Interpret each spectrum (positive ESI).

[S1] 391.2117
strong (>30%): 219.1012 [C13H15O3+] 297.1483 [C19H21O3+ loss of C3H10O3] 337.1794 [C22H25O3+ loss of 3 H2O] 355.1902 [C22H27O4+ loss of 2 H2O] 373.2008 [C22H29O5+ loss of H2O]
medium (5-30%): 173.0958 [C12H13O+] 191.0333 [C10H7O4+] 201.0915 207.1017 [C12H15O3+] 213.0891 [C14H13O2+] 220.1039 239.1055 247.0965 [C14H15O4+] 259.1324 [C16H19O3+] 298.1500 313.1427 [C19H21O4+ loss of C3H10O2] 313.1774 [C20H25O3+ loss of C2H6O3] 315.1573 [C19H23O4+ loss of C3H8O2] 338.1831 356.1928 357.2007 374.2025
Result: Likely formula C22H30O6 ([M+H]+, ion C22H31O6+). RT = 5.7 min

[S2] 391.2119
strong (>30%): 219.1016 [C13H15O3+] 297.1487 [C19H21O3+ loss of C3H10O3] 355.1901 [C22H27O4+ loss of 2 H2O] 373.2010 [C22H29O5+ loss of H2O]
medium (5-30%): 173.0944 [C12H13O+] 207.0997 [C12H15O3+] 213.0924 220.1044 241.0832 249.0765 255.1033 257.1133 275.1282 [C16H19O4+] 285.1484 [C18H21O3+] 298.1516 299.1585 313.1440 [C19H21O4+ loss of C3H10O2] 325.1778 [C21H25O3+ loss of CH6O3] 337.1809 353.1730 356.1973 [C22H28O4+•] 371.1890
Result: Likely formula C22H30O6 ([M+H]+, ion C22H31O6+). RT = 5.8 min

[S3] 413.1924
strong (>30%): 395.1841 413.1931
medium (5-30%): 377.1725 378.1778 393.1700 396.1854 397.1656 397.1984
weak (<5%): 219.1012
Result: Likely formula C22H30O6 ([M+Na]+, ion C22H30NaO6+). RT = 5.8 min

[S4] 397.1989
strong (>30%): 379.1883 [C22H28NaO4+ loss of H2O] 397.1983 [C22H30NaO5+ precursor]
medium (5-30%): 219.1027 361.1766 380.1907
weak (<5%): 247.0950 259.0927 362.1837 381.1972
Result: Likely formula C22H30O5 ([M+Na]+, ion C22H30NaO5+). Another ion of the same compound would help confirm this. RT = 6.0 min

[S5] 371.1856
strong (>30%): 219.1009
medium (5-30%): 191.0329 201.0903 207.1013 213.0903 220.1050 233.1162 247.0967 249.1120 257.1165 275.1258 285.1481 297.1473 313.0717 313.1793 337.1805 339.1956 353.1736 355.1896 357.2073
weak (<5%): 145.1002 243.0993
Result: Formula candidates: C22H27O5+ (82% of fragment height). Assuming C22H27O5+: peaks explained: 353.1736 C22H25O4+, 313.1793 C20H25O3+, 297.1473 C19H21O3+, 285.1481 C18H21O3+, 275.1258 C16H19O4+, 257.1165 C16H17O3+, 249.1120 C14H17O4+, 247.0967 C14H15O4+, 243.0993 C15H15O3+, 233.1162 C14H17O3+, 219.1009 C13H15O3+, 213.0903 C14H13O2+, 207.1013 C12H15O3+, 201.0903 C13H13O2+, 191.0329 C10H7O4+, 145.1002 C11H13+. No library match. RT = 6.2 min

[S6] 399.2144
strong (>30%): 259.0932
medium (5-30%): 260.0977 381.2043 [C22H30NaO4+ loss of H2O] 382.2054 399.2150 [C22H32NaO5+ precursor]
weak (<5%): 147.1142 193.1230 363.1923
Result: Tentative composition C22H32NaO5+. RT = 6.2 min

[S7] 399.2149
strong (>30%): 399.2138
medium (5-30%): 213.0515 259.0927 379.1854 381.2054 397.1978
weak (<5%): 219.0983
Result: Tentative composition C22H32NaO5+. A better scan would help confirm this. RT = 6.4 min

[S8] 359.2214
strong (>30%): 219.1010 [C13H15O3+] 297.1483 [C19H21O3+ loss of C3H10O] 339.1951
medium (5-30%): 213.0885 [C14H13O2+] 220.1040 227.0703 227.1044 [C15H15O2+] 239.1038 241.0845 250.0973 254.0905 255.1034 255.1374 [C17H19O2+] 259.1323 [C16H19O3+] 279.1351 [C19H19O2+ loss of C3H12O2] 283.1325 298.1517 340.1977 341.2046
weak (<5%): 242.0874 284.1363 359.2213 [C22H31O4+ precursor]
Result: Tentatively Cannabidiolic acid, C=C(C)C1CCC(C)=CC1c1c(O)cc(CCCCC)c(C(=O)O)c1O or a related isomer (C22H30O4, [M+H]+). RT = 6.4 min.
Possible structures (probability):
  Cannabidiolic acid, C=C(C)C1CCC(C)=CC1c1c(O)cc(CCCCC)c(C(=O)O)c1O as [M+H]+ 32%
  Cannabichromenic acid, CCCCCc1cc2c(c(O)c1C(=O)O)C=CC(C)(CCC=C(C)C)O2 as [M+H]+ 16%
  C=C(C)C(O)CCC(C)=CCc1c(O)cc(CCCCC)c(C(=O)O)c1O as [M+H-H2O]+ 12%
  something else 40%

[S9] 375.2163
strong (>30%): 219.1003 [C13H15O3+] 313.1784 [C20H25O3+ loss of C2H6O2] 337.1786 355.1888 357.2040 [C22H29O4+ loss of H2O]
medium (5-30%): 173.0976 207.0987 217.0875 220.1060 233.0803 [C13H13O4+] 233.1172 [C14H17O3+] 249.1118 [C14H17O4+] 258.1185 275.1259 [C16H19O4+] 297.1485 [C19H21O3+ loss of C3H10O2] 299.1623 [C19H23O3+ loss of C3H8O2] 314.1823 327.1938 [C21H27O3+ loss of CH4O2] 338.1832 339.1960 [C22H27O3+ loss of 2 H2O] 356.1933 358.2121
Result: Tentative composition C22H31O5+. RT = 6.5 min

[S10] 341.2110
strong (>30%): 219.1015 [C13H15O3+]
medium (5-30%): 105.0681 [C8H9+] 149.0580 [C9H9O2+] 163.0367 175.1115 [C12H15O+] 213.0914 [C14H13O2+] 220.1051 227.1044 [C15H15O2+] 233.1178 239.1067 [C16H15O2+] 241.0872 255.0992 [C16H15O3+ loss of C6H14] 257.1125 259.1314 [C16H19O3+ loss of C6H10] 261.1492 279.1384 [C19H19O2+ loss of C3H10O] 285.1453 [C18H21O3+ loss of C4H8] 297.1490 [C19H21O3+ loss of C3H8] 339.1956 341.2104 [C22H29O3+ precursor]
weak (<5%): 255.1385 298.1523
Result: Tentatively Cannabidiolic acid, C=C(C)C1CCC(C)=CC1c1c(O)cc(CCCCC)c(C(=O)O)c1O (C22H30O4, [M+H-H2O]+). RT = 6.8 min.
Possible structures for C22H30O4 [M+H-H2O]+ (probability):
  Cannabidiolic acid, C=C(C)C1CCC(C)=CC1c1c(O)cc(CCCCC)c(C(=O)O)c1O 51%
  delta(9)-Tetrahydrocannabinolic acid, CCCCCc1cc2c(c(O)c1C(=O)O)C1C=C(C)CCC1C(C)(C)O2 22%
  something else 27%

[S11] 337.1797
strong (>30%): 145.1003 [C11H13+] 173.0949 [C12H13O+]
medium (5-30%): 105.0699 [C8H9+] 117.0692 [C9H9+] 130.0765 [C10H10+•] 143.0849 [C11H11+] 171.0789 [C12H11O+] 174.0972 181.0998 [C14H13+] 193.0846 [C11H13O3+] 211.1101 [C15H15O+] 219.1002 [C13H15O3+] 309.1829 [C21H25O2+ loss of CO] 337.1805 [C22H25O3+ precursor]
weak (<5%): 123.0069 146.1024 155.0832 227.1048 238.1006 251.1054 [C17H15O2+ loss of C5H10O] 253.1196 281.1891
Result: Tentative composition C22H25O3+. RT = 6.8 min

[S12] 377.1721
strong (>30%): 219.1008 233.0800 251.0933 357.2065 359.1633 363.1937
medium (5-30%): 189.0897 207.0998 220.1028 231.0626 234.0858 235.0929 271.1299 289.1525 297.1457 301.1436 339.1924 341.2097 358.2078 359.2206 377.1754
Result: Tentative composition C22H26NaO4+. Another ion of the same compound would help confirm this. RT = 6.8 min

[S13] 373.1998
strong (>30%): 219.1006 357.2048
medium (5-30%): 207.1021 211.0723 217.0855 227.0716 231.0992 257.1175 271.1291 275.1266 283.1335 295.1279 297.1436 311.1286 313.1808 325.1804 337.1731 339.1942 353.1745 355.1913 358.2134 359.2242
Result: The ion is C22H29O5+. RT = 6.9 min

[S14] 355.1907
strong (>30%): 219.1000 [C13H15O3+] 297.1474 [C19H21O3+ loss of C3H6O] 339.1944
medium (5-30%): 163.0397 173.0929 187.0734 [C12H11O2+] 199.0713 207.1008 [C12H15O3+] 213.0929 231.0991 [C14H15O3+] 233.1190 235.0997 239.1049 [C16H15O2+] 241.0827 [C15H13O3+] 257.1149 [C16H17O3+ loss of C6H10O] 279.1367 [C19H19O2+ loss of C3H8O2] 283.1318 [C18H19O3+ loss of C4H8O] 321.1748 337.1823 338.1829 341.2085 355.1878 [C22H27O4+ precursor]
Result: Tentative composition C22H27O4+. RT = 7.0 min

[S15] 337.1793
strong (>30%): 235.1107 [C17H15O+] 337.1800 [C22H25O3+ precursor]
medium (5-30%): 193.0980 207.1165 [C16H15+] 211.1112 [C15H15O+] 236.1153 238.0985 [C16H14O2+•] 239.1046 [C16H15O2+ loss of C6H10O] 253.1212 [C17H17O2+ loss of C5H8O] 263.1059 [C18H15O2+ loss of C4H10O] 279.0999 [C18H15O3+ loss of C4H10] 281.1178 319.1690 [C22H23O2+ loss of H2O]
weak (<5%): 143.0850 [C11H11+] 192.0922 [C15H12+•] 195.0800 [C14H11O+] 247.1109 [C18H15O+ loss of C4H10O2] 254.1250 261.1251 [C19H17O+ loss of C3H8O2] 276.1154 295.1669 [C20H23O2+ loss of C2H2O] 297.1497
Result: Tentative composition C22H25O3+. RT = 7.0 min

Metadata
Source given for the study: food metagenome
Instrument: maXis
Extract: ethanol
Material: food and beverage
Method: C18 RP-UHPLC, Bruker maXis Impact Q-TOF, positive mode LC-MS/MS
Study: Global Foodomics dataset 3500
